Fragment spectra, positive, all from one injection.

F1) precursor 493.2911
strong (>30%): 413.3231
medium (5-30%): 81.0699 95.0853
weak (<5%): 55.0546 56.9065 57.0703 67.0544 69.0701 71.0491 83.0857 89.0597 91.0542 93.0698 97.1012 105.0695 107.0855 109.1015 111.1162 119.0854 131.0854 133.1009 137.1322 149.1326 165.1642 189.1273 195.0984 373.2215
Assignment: Fragments with one fitting formula: 95.0853 C7H11+, 81.0699 C6H9+. Formula: undetermined. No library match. RT = 435 s

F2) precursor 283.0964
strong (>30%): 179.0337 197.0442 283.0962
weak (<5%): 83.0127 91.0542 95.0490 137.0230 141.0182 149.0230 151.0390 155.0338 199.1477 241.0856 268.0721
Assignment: Likely formula C17H14O4 ([M+H]+, ion C17H15O4+). RT = 438 s

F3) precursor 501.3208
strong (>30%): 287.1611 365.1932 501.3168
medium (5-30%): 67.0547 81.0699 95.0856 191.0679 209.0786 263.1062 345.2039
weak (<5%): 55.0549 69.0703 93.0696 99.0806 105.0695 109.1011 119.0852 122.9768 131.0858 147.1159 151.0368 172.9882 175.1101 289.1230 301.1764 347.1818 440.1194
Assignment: Best ion formula, uncertain: C30H45O6+. Another ion of the same compound would help confirm this. RT = 439 s

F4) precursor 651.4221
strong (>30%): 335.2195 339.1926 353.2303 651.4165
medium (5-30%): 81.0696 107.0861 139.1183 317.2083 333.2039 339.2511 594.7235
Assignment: Fragments with one fitting formula: 81.0696 C6H9+. Ranked ion formulas (unconfirmed): C38H60NaO7+ 0.18. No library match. RT = 439 s

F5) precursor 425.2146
strong (>30%): 365.1936 [C18H30NaO6+] 425.2147 [precursor]
medium (5-30%): 57.0703 [C4H9+] 69.0701 [C5H9+] 71.0858 [C5H11+] 81.0699 [C6H9+] 83.0853 [C6H11+] 93.0699 [C7H9+] 95.0854 [C7H11+] 107.0854 [C8H11+] 109.1011 [C8H13+] 121.1014 123.1165 [C9H15+] 133.1012 [C10H13+] 135.1168 [C10H15+] 147.1166 [C11H15+] 197.0452 [C9H9O5+] 281.1370 283.0962
weak (<5%): 55.0548 [C4H7+] 67.0545 [C5H7+] 99.0802 [C6H11O+] 119.0861 [C9H11+] 131.0484 [C9H7O+] 131.0865 137.1329 [C10H17+] 149.0964 [C10H13O+] 149.1327 [C11H17+] 159.1166 [C12H15+] 161.1320 [C12H17+] 167.0557 [C5H11O6+] 173.1326 [C13H17+] 179.0342 [C9H7O4+] 197.1327 [C15H17+] 203.1803 [C15H23+] 255.1747 [C18H23O+]
Assignment: Best ion formula, uncertain: C20H34NaO8+. RT = 442 s

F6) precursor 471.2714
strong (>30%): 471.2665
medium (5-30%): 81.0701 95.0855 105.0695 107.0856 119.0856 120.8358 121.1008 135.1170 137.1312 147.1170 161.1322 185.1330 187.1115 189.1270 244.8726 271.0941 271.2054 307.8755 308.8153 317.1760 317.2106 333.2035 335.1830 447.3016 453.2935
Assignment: Fragments with one fitting formula: 161.1322 C12H17+, 147.1170 C11H15+, 135.1170 C10H15+, 119.0856 C9H11+, 107.0856 C8H11+, 105.0695 C8H9+, 95.0855 C7H11+, 81.0701 C6H9+. Ranked ion formulas (unconfirmed): C26H40NaO6+ 0.19. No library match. RT = 450 s

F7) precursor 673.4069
strong (>30%): 321.1823 [C20H26NaO2+] 339.1927 [C20H28NaO3+] 357.2030 [C20H30NaO4+]
medium (5-30%): 217.0811 335.2182 [C18H32NaO4+] 355.1860 361.1736 361.2335 375.2118
weak (<5%): 52.9424 69.8848 82.8905 129.8462 221.1124 231.8458 333.2025 343.2202 373.1958 560.7704
Assignment: Likely formula C40H58O7 ([M+Na]+, ion C40H58NaO7+). RT = 457 s.
Structure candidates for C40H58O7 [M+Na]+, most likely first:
CC1=CC2OC(OOC3OC4C=C(C)CCC=C(C)CCC5OC5(C)CC(O)C4=C3C)C(C)=C2CCC2(C)OC2CCC(C)=CCC1 (in silico) 0.04
CC1=CC2OC(OOC3OC4C=C(CO)CCC=C(C)CCC5OC5(C)CCC4=C3C)C(C)=C2CCC2(C)OC2CCC(C)=CCC1 (in silico) 0.03
CC1=CC2OC(OOC3OC4C=C(C)CC(O)C=C(C)CCC5OC5(C)CCC4=C3C)C(C)=C2CCC2(C)OC2CCC(C)=CCC1 (in silico) 0.03
other 0.90

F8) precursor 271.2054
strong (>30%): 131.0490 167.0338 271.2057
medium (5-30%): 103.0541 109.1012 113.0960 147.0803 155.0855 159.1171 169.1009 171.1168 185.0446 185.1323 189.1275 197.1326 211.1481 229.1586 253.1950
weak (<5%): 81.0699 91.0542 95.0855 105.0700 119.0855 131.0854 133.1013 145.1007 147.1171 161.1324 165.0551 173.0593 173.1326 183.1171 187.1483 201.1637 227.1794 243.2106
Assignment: Composition C19H27O+; not identified further. RT = 457 s

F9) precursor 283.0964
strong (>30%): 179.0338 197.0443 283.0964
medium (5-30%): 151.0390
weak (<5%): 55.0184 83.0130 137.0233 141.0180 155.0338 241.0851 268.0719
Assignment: Likely formula C17H14O4 ([M+H]+, ion C17H15O4+). RT = 464 s

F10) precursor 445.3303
strong (>30%): 81.0700 [C6H9+] 137.1325 [C10H17+]
medium (5-30%): 57.0705 [C4H9+] 69.0701 [C5H9+] 71.0858 [C5H11+] 79.0537 [C6H7+] 93.0698 [C7H9+] 95.0856 [C7H11+] 107.0851 [C8H11+] 139.0756 [C8H11O2+] 145.1014 [C11H13+] 167.0706 [C9H11O3+] 175.1118 [C12H15O+] 193.9118 244.1527 273.1856 [C18H25O2+] 291.1955 [C18H27O3+] 309.2057 [C18H29O4+] 317.2090 343.2238 378.9607
Assignment: Best ion formula, uncertain: C28H45O4+. A better scan would help confirm this. RT = 467 s

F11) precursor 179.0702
strong (>30%): 119.0491 [C8H7O+] 147.0440 [C9H7O2+] 161.0596 [C10H9O2+] 179.0703 [precursor]
medium (5-30%): 55.0183 [C3H3O+] 67.0545 [C5H7+] 79.0543 [C6H7+] 81.0700 [C6H9+] 91.0542 [C7H7+] 95.0490 [C6H7O+] 95.0855 [C7H11+] 105.0699 [C8H9+] 119.0855 133.0647 [C9H9O+] 133.1011 161.0960 161.1324
weak (<5%): 55.0546 69.0703 83.0492 83.0856 93.0700 97.0648 109.0647 109.1013 115.0546 118.0412 121.0281 123.0440 135.1171 136.0519 137.0598 143.0857 146.0361 151.0751 151.1117
Assignment: Likely Coniferyl aldehyde, COc1cc(C=CC=O)ccc1O or a close isomer (C10H10O3, [M+H]+). RT = 469 s.
Structure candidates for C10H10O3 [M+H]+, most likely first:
Coniferyl aldehyde, COc1cc(C=CC=O)ccc1O 0.48
3-(3-hydroxy-4-methoxyphenyl)prop-2-enal, COc1ccc(C=CC=O)cc1O 0.07
3-(2-hydroxy-3-methoxyphenyl)prop-2-enal, COc1cccc(C=CC=O)c1O 0.04
other 0.41

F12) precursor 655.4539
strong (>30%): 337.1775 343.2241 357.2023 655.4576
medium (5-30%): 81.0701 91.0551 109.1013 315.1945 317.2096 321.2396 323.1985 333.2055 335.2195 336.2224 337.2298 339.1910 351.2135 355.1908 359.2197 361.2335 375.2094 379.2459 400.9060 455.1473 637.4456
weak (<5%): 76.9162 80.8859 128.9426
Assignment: Fragments with one fitting formula: 109.1013 C8H13+, 81.0701 C6H9+. Formula: undetermined. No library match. RT = 475 s

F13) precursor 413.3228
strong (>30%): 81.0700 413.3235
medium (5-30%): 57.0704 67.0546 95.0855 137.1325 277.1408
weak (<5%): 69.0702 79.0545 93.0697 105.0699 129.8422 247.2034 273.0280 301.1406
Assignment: Fragments with one fitting formula: 137.1325 C10H17+, 105.0699 C8H9+, 95.0855 C7H11+, 93.0697 C7H9+, 81.0700 C6H9+, 79.0545 C6H7+, 69.0702 C5H9+, 67.0546 C5H7+, 57.0704 C4H9+. Formula: undetermined. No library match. RT = 480 s

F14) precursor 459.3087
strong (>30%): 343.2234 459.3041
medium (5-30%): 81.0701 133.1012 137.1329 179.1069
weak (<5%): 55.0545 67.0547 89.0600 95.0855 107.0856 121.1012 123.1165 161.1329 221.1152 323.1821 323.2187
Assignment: Fragments with one fitting formula: 161.1329 C12H17+, 137.1329 C10H17+, 133.1012 C10H13+, 123.1165 C9H15+, 107.0856 C8H11+, 95.0855 C7H11+, 89.0600 C4H9O2+, 81.0701 C6H9+, 67.0547 C5H7+, 55.0545 C4H7+. Ranked ion formulas (unconfirmed): C26H44NaO5+ 0.16. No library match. RT = 483 s

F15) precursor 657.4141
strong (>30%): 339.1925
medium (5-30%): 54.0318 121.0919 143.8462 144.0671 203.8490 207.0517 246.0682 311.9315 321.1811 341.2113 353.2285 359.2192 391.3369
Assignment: Best ion formula, uncertain: C37H60NaO8+. What was isolated is the M+2 isotope of that ion. RT = 485 s

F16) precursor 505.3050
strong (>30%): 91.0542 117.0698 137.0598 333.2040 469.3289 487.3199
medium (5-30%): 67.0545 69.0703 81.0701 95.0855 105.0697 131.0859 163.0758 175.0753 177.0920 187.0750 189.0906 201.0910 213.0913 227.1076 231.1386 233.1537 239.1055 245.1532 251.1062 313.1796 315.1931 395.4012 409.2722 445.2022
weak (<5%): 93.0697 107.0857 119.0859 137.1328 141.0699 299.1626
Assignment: Precursor loses HCl to 469.3289. Fragments with one fitting formula: 137.0598 C8H9O2+, 131.0859 C10H11+, 117.0698 C9H9+, 105.0697 C8H9+, 95.0855 C7H11+, 91.0542 C7H7+, 81.0701 C6H9+, 69.0703 C5H9+, 67.0545 C5H7+. Often a marker: 91.0542 (benzyl or tropylium); isomers are possible. Formula: undetermined. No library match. RT = 490 s

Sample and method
Source given for the study: environmental samples
Mass spectrometer: Q Exactive
Study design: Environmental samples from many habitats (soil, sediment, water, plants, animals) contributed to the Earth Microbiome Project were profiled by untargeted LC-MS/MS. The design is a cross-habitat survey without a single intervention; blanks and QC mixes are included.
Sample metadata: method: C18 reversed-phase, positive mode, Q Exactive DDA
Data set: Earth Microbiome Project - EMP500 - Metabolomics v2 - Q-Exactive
